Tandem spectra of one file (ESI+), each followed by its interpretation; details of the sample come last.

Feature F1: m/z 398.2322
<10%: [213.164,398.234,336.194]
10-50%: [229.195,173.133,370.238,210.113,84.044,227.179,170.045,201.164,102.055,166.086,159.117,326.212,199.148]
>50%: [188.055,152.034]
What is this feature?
Likely formula C24H31NO4 ([M+H]+, ion C24H32NO4+). Likely class: Pyrrolines. (p = 0.92). tR 299 s.
Ranked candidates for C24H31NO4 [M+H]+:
  Altercrasin E, CC=CC1C=C2C=CC3CC(C)CCC3C2(C)C(=O)C12C(=O)NC(C(C)O)C2=O (0.15)
  CC=CC=CC1C=CC2CC(C)C=CC2C1(C)C(O)=C1C(=O)NC(C(C)O)C1=O (in silico) (0.10)
  none of these (0.75)
Annotated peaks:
  84.044: C4H6NO+
  102.055: C4H8NO2+
  152.034: C7H6NO3+
  166.086: C9H12NO2+
  170.045: C7H8NO4+
  173.133: C13H17+
  199.148: C15H19+ (loss of C9H13NO4)
  201.164: C15H21+ (loss of C9H11NO4)
  210.113: C11H16NO3+ (loss of C13H16O)
  213.164: C16H21+ (loss of C8H11NO4)
  227.179: C17H23+ (loss of C7H9NO4)
  229.195: C17H25+ (loss of C7H7NO4)
  326.212: C21H28NO2+ (loss of C3H4O2)
  370.238: C23H32NO3+ (loss of CO)
  398.234: C24H32NO4+ precursor

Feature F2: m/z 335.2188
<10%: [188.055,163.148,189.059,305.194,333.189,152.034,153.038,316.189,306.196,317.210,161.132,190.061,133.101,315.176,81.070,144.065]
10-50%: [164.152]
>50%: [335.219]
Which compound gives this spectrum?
Composition C18H32NaO4+; not identified further. This ion alone may not settle the call. tR 299 s.

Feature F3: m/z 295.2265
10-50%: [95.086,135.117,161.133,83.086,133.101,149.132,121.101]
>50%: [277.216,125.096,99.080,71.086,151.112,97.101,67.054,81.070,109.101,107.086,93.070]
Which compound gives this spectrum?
Likely formula C18H30O3 ([M+H]+, ion C18H31O3+). Likely class: Fatty Acyls. (p = 0.96). tR 301 s.
Annotated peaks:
  67.054: C5H7+
  71.086: C5H11+
  81.070: C6H9+
  83.086: C6H11+
  93.070: C7H9+
  95.086: C7H11+
  97.101: C7H13+ (loss of C11H18O3)
  99.080: C6H11O+ (loss of C12H20O2)
  107.086: C8H11+ (loss of C10H20O3)
  109.101: C8H13+ (loss of C10H18O3)
  121.101: C9H13+ (loss of C9H18O3)
  125.096: C8H13O+ (loss of C10H18O2)
  133.101: C10H13+ (loss of C8H18O3)
  135.117: C10H15+ (loss of C8H16O3)
  149.132: C11H17+ (loss of C7H14O3)
  151.112: C10H15O+ (loss of C8H16O2)
  277.216: C18H29O2+ (loss of H2O)

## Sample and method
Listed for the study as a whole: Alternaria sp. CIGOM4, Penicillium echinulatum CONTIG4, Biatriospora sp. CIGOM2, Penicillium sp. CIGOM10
Mass spectrometer: Q Exactive Plus
Study design: Fungal strains from deep-sea sediments of the Gulf of Mexico were grown on rice medium under different temperature and light conditions (OSMAC) to explore chemical diversity and antimicrobial potential. Extracts were profiled by LC-MS/MS and molecular networking.
Material: fungal solid rice culture extract
Extract: methanol-chloroform 1:1, defatted with hexane
Title: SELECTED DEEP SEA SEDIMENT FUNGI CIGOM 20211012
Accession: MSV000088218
